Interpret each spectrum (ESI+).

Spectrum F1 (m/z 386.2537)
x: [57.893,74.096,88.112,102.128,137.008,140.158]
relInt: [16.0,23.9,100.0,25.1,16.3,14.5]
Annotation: Ion formula probably C20H36NO6+. Confidence 0.62. The spectrum may be mixed. Observed at 1108 s. Energy setting: 30.
Peak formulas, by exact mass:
  74.096: C4H12N+
  88.112: C5H14N+
  102.128: C6H16N+
  137.008: C3H5O6+

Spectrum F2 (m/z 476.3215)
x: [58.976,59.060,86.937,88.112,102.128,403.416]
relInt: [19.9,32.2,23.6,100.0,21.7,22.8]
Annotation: Fragments with one fitting formula: 102.128 C6H16N+, 88.112 C5H14N+, 59.060 C2H7N2+. The spectrum may be mixed. Observed at 1108 s. Energy setting: 30.

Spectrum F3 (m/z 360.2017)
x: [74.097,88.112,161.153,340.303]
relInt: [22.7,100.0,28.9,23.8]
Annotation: Ion formula probably C17H30NO7+. Another ion of the same compound would help confirm this. Confidence 0.89. The spectrum may be mixed. Observed at 1108 s. Energy setting: 30.
Peak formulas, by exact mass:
  74.097: C4H12N+
  88.112: C5H14N+
  161.153: C9H21O2+

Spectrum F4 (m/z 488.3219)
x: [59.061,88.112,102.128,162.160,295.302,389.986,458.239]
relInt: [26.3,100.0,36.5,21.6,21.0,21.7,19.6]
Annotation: Fragments with one fitting formula: 162.160 C7H20N3O+, 102.128 C6H16N+, 88.112 C5H14N+, 59.061 C2H7N2+. The spectrum may be mixed. Observed at 1108 s. Energy setting: 30.

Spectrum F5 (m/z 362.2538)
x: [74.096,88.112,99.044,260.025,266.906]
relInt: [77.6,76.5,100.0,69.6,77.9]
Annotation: Ion formula probably C18H36NO6+. A better scan would help confirm this. Confidence 0.84. The spectrum may be mixed. Observed at 1108 s. Energy setting: 30.
Peak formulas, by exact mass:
  74.096: C4H12N+
  88.112: C5H14N+
  99.044: C5H7O2+

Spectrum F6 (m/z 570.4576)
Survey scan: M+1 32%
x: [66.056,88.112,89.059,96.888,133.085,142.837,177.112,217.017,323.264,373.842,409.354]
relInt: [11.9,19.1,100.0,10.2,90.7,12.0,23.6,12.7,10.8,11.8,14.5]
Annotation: Ion C29H64NO9+, likely [M+NH4]+ of C29H60O9; structure open. Confidence 0.90. Observed at 1109 s. Energy setting: 30.
Ranked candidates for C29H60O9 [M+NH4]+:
  CCCCCCCCCCCC(C)OCCOCCOCCOCCOCCOCCOCCOCCO 0.26
  CCCCCCCCCCCCCOCCOCCOCCOCCOCCOCCOCCOCCO 0.14
  CCCCCCCCCCC(CC)OCCOCCOCCOCCOCCOCCOCCOCCO (in silico) 0.04
  CCCCCCC(CCCCCC)OCCOCCOCCOCCOCCOCCOCCOCCO (in silico) 0.03
  not listed 0.53
Peak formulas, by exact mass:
  89.059: C4H9O2+
  133.085: C6H13O3+
  177.112: C8H17O4+

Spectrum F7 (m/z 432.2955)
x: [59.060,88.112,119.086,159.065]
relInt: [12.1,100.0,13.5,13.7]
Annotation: Ion formula probably C22H42NO7+. A better scan would help confirm this. Confidence 0.88. The spectrum may be mixed. Observed at 1109 s. Energy setting: 30.
Peak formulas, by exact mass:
  88.112: C5H14N+
  119.086: C9H11+
  159.065: C7H11O4+

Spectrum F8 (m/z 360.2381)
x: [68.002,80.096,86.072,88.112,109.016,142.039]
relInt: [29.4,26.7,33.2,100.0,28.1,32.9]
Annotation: Ion formula probably C18H34NO6+. Another ion of the same compound would help confirm this. Confidence 0.84. The spectrum may be mixed. Observed at 1109 s. Energy setting: 30.
Peak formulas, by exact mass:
  88.112: C5H14N+
  109.016: C5H3NO2+•

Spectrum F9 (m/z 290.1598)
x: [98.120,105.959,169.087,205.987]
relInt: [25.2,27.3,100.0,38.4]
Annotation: Composition C13H24NO6+; not identified further. A better scan would help confirm this. The spectrum may be mixed. Observed at 1109 s. Energy setting: 30.

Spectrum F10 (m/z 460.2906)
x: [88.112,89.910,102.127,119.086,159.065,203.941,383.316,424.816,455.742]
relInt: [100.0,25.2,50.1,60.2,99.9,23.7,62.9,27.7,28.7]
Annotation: Fragments with one fitting formula: 159.065 C7H11O4+, 119.086 C9H11+, 102.127 C6H16N+, 88.112 C5H14N+. The spectrum may be mixed. Observed at 1109 s. Energy setting: 30.

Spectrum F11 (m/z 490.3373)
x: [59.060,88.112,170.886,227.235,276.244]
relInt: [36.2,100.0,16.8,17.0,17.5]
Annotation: Fragments with one fitting formula: 88.112 C5H14N+, 59.060 C2H7N2+. The spectrum may be mixed. Observed at 1109 s. Energy setting: 30.

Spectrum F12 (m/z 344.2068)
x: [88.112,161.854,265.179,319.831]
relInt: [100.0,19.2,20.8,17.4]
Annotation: Ion formula probably C17H30NO6+. Another ion of the same compound would help confirm this. Confidence 0.83. The spectrum may be mixed. Observed at 1109 s. Energy setting: 30.
Peak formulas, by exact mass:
  88.112: C5H14N+
  265.179: C16H25O3+ loss of CH5NO3

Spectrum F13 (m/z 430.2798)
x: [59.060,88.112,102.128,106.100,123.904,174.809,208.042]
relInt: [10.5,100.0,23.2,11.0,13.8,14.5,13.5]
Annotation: Fragments with one fitting formula: 102.128 C6H16N+, 88.112 C5H14N+, 59.060 C2H7N2+. The spectrum may be mixed. Observed at 1109 s. Energy setting: 30.

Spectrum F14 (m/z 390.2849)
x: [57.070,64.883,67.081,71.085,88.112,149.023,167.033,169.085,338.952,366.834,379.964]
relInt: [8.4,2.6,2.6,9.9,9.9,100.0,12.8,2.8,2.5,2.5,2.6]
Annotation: Ion formula probably C20H40NO6+. Another ion of the same compound would help confirm this. Confidence 0.82. The spectrum may be mixed. Observed at 1109 s. Energy setting: 30.
Peak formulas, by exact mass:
  57.070: C4H9+
  71.085: C5H11+
  88.112: C5H14N+
  149.023: C8H5O3+
  167.033: C8H7O4+

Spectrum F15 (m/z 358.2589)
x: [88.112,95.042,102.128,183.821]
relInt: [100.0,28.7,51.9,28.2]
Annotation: Ion formula probably C19H36NO5+. A better scan would help confirm this. Confidence 0.88. The spectrum may be mixed. Observed at 1109 s. Energy setting: 30.
Peak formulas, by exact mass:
  88.112: C5H14N+
  102.128: C6H16N+

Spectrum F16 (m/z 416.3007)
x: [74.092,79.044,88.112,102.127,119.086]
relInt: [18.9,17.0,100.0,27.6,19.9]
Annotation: Ion formula probably C22H42NO6+. A better scan would help confirm this. Confidence 0.83. The spectrum may be mixed. Observed at 1110 s. Energy setting: 30.
Peak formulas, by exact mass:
  88.112: C5H14N+
  102.127: C6H16N+
  119.086: C9H11+

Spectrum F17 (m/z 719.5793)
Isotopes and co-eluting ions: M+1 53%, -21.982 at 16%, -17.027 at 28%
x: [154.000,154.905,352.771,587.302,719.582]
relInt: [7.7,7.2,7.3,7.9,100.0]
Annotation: Composition C42H80NaO7+; not identified further. Another ion of the same compound would help confirm this. Observed at 1110 s. Energy setting: 30.

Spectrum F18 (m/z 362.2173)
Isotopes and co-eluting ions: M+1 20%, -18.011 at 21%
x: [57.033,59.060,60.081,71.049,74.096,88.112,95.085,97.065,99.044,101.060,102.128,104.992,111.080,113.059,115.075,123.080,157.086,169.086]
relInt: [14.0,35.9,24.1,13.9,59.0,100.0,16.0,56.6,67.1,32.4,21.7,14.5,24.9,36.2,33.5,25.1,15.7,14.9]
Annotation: Ion formula probably C17H32NO7+. Confidence 0.59. Observed at 1110 s. Energy setting: 30.
Peak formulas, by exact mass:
  57.033: C3H5O+
  71.049: C4H7O+
  95.085: C7H11+
  97.065: C6H9O+
  99.044: C5H7O2+
  101.060: C5H9O2+
  111.080: C7H11O+
  113.059: C6H9O2+
  115.075: C6H11O2+
  123.080: C8H11O+
  157.086: C8H13O3+
  169.086: C9H13O3+

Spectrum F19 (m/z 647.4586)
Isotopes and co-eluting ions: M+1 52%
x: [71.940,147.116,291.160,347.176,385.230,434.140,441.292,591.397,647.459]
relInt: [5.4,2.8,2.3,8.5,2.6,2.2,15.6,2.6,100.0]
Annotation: Tentatively Irgafos 168, CC(C)(C)c1ccc(OP(Oc2ccc(C(C)(C)C)cc2C(C)(C)C)Oc2ccc(C(C)(C)C)cc2C(C)(C)C)c(C(C)(C)C)c1 (C42H63O3P, [M+H]+). Confidence 0.57. Observed at 1110 s. Energy setting: 30.
Ranked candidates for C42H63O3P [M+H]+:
  Irgafos 168, CC(C)(C)c1ccc(OP(Oc2ccc(C(C)(C)C)cc2C(C)(C)C)Oc2ccc(C(C)(C)C)cc2C(C)(C)C)c(C(C)(C)C)c1 0.57
  tris(3,5-ditert-butylphenyl) phosphite, CC(C)(C)c1cc(OP(Oc2cc(C(C)(C)C)cc(C(C)(C)C)c2)Oc2cc(C(C)(C)C)cc(C(C)(C)C)c2)cc(C(C)(C)C)c1 0.04
  not listed 0.39
Peak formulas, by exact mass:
  147.116: C11H15+
  347.176: C20H28O3P+
  591.397: C38H56O3P+ loss of C4H8
  647.459: precursor

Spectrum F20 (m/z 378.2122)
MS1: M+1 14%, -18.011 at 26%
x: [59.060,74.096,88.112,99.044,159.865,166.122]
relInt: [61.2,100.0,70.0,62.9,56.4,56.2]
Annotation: Composition C17H32NO8+; not identified further. A better scan would help confirm this. Confidence 0.94. Observed at 1110 s. Energy setting: 30.
Peak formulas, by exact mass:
  99.044: C5H7O2+
  166.122: C10H16NO+

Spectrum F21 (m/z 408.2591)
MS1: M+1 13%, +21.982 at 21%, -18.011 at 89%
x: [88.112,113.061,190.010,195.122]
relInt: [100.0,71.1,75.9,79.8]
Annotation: Ion formula probably C19H38NO8+. A better scan would help confirm this. Confidence 0.87. Observed at 1110 s. Energy setting: 30.
Peak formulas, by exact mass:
  88.112: C5H14N+
  190.010: C6H6O7+•
  195.122: C8H19O5+

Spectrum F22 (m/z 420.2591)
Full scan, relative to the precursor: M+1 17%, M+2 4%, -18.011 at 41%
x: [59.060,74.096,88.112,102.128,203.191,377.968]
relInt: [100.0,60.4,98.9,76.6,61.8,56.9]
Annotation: Ion formula probably C20H38NO8+. A better scan would help confirm this. Confidence 0.87. Observed at 1110 s. Energy setting: 30.
Peak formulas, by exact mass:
  74.096: C4H12N+
  88.112: C5H14N+
  102.128: C6H16N+

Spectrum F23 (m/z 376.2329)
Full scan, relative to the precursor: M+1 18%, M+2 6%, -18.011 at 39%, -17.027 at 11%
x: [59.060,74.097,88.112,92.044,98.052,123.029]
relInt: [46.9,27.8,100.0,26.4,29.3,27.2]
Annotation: Ion formula probably C18H34NO7+. A better scan would help confirm this. Confidence 0.83. Observed at 1110 s. Energy setting: 30.
Peak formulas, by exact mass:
  74.097: C4H12N+
  88.112: C5H14N+
  123.029: C3H7O5+

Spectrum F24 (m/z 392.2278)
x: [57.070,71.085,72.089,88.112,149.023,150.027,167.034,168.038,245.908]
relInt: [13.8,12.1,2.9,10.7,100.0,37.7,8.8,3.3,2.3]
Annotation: Ion formula probably C18H34NO8+. Another ion of the same compound would help confirm this. Confidence 0.76. The spectrum may be mixed. Observed at 1111 s. Energy setting: 30.
Peak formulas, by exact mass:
  57.070: C4H9+
  71.085: C5H11+
  88.112: C5H14N+
  149.023: C8H5O3+
  167.034: C8H7O4+

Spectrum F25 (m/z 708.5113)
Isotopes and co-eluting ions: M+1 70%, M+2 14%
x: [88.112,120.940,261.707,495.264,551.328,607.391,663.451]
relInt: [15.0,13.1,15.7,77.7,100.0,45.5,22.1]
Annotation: Ranked ion formulas (unconfirmed): C44H71NO4P+ (82% of fragment height). Neutral losses: C2H7N to 663.451. Fragments with one fitting formula: 88.112 C5H14N+. Observed at 1111 s. Energy setting: 30.

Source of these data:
Species: Caenorhabditis elegans
Mass spectrometer: Thermo Orbitrap ID-X Tribrid
Medium: NGM plates with OP50, 51 mM NaCl
Material: whole worms (day 1 adults)
Time: day 1 adult
Genotype: osm-8(dr170) mutant
Method: positive mode lipidomics, C18
This injection: sample source: C.Elegans tissue
Project: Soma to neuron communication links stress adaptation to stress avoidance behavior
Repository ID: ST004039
